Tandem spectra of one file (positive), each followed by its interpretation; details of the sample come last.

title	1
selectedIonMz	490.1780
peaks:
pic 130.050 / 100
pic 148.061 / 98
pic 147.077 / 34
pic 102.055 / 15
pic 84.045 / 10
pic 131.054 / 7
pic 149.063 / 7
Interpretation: Likely magnesium adduct ion: MgC17H30N4O11+. (p = 0.56). tR 17 s.

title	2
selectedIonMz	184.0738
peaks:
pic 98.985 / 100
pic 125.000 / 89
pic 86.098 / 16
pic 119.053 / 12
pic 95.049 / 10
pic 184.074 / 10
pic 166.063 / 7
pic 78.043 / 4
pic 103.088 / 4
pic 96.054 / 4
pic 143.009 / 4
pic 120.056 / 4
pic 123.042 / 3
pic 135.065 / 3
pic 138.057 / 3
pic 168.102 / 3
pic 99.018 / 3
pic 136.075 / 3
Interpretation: Ion formula C5H15NO4P+; adduct and structure open. This scan alone may not settle the call. (p = 0.94). tR 20 s.
Peak formulas, by exact mass: m/z 98.985 H4O4P+ (loss of C5H11N) | m/z 125.000 C2H6O4P+ (loss of C3H9N) | m/z 166.063 C5H13NO3P+ (loss of H2O) | m/z 184.074 C5H15NO4P+ precursor

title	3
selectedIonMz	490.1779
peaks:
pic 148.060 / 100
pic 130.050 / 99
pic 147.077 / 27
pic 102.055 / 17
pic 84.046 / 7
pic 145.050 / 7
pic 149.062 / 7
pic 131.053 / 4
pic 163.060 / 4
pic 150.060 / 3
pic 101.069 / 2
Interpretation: Likely magnesium adduct ion: MgC17H30N4O11+. (p = 0.56). tR 21 s.

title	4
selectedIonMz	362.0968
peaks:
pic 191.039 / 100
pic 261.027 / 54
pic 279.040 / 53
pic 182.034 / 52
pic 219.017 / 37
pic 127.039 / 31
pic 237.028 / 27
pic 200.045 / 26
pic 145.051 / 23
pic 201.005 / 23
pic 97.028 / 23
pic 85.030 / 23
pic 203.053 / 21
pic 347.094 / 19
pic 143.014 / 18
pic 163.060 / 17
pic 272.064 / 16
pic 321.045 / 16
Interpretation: Mass differences fit C6H10O5 to 200.045, C6H12O6 to 182.034. tR 23 s.

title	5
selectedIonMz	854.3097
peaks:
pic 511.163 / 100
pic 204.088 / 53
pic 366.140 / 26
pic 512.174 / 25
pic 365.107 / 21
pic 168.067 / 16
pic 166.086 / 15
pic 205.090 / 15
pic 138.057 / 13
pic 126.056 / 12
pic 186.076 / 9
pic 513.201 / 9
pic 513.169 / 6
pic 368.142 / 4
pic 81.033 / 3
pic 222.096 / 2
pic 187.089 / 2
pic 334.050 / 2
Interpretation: Ion formula C32H56NO25+; adduct and structure open. Class: Organooxygen compounds. This scan alone may not settle the call. (p = 0.92). tR 33 s.
Peak formulas, by exact mass: m/z 126.056 C6H8NO2+ | m/z 168.067 C8H10NO3+ | m/z 186.076 C8H12NO4+ | m/z 204.088 C8H14NO5+ | m/z 365.107 C14H21O11+ | m/z 366.140 C14H24NO10+ | m/z 512.174 C20H32O15+•

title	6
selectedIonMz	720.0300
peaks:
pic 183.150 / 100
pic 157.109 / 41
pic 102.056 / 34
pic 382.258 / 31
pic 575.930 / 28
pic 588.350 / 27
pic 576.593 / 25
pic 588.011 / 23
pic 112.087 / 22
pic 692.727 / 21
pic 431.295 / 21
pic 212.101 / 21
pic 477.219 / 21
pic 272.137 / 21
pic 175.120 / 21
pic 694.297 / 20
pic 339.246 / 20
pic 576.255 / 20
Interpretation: Low-mass fragments fit 157.109 C6H13N4O+, 112.087 C5H10N3+, 102.056 C4H8NO2+. tR 199 s.

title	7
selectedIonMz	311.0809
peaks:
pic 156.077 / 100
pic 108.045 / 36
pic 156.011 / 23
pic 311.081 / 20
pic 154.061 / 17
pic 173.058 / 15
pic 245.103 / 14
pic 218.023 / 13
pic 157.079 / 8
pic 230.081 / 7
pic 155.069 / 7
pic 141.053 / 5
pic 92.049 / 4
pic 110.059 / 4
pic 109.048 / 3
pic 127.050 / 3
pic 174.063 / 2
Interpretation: Likely Sulfadimethoxine, COc1cc(NS(=O)(=O)c2ccc(N)cc2)nc(OC)n1 (C12H14N4O4S, [M+H]+). (p = 0.78). tR 231 s.
Peak formulas, by exact mass: m/z 92.049 C6H6N+ (*c1ccc(N)cc1) | m/z 108.045 C6H6NO+ | m/z 154.061 C6H8N3O2+ (*Nc1cc(OC)nc(OC)n1) | m/z 156.011 C6H6NO2S+ (*S(=O)(=O)c1ccc(N)cc1) | m/z 156.077 C6H10N3O2+ (*Nc1cc(OC)nc(OC)n1) | m/z 173.058 C9H7N3O+• | m/z 218.023 C6H8N3O4S+ (*S(=O)(=O)Nc1cc(OC)nc(OC)n1) | m/z 245.103 C12H13N4O2+ (loss of H2O2S) | m/z 311.081 C12H15N4O4S+ precursor
Candidates for C12H14N4O4S [M+H]+, with the chance of each: Sulfadimethoxine, COc1cc(NS(=O)(=O)c2ccc(N)cc2)nc(OC)n1: 0.78 | sulphamoprine, COc1cc(OC)nc(NS(=O)(=O)c2ccc(N)cc2)n1: 0.09 | Sulfadoxine, COc1ncnc(NS(=O)(=O)c2ccc(N)cc2)c1OC: 0.05 | not listed: 0.08

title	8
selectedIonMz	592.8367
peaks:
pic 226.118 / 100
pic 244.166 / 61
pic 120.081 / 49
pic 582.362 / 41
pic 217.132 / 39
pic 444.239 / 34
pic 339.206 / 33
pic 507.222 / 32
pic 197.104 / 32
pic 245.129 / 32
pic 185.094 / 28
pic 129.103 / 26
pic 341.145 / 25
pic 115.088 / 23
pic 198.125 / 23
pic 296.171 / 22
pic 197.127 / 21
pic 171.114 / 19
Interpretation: Low-mass fragments fit 129.103 C6H13N2O+, 120.081 C8H10N+, 115.088 C5H11N2O+. Commonly read as 120.081 (phenylalanine immonium), though other structures fit. tR 239 s.

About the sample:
Species: Homo sapiens
MS platform: maXis
Sample metadata: method: positive ESI, C18 RP-UPLC, maXis Impact, 10 uL injection; extract: methanol-water (4:1); material: breast milk; clinical group: healthy
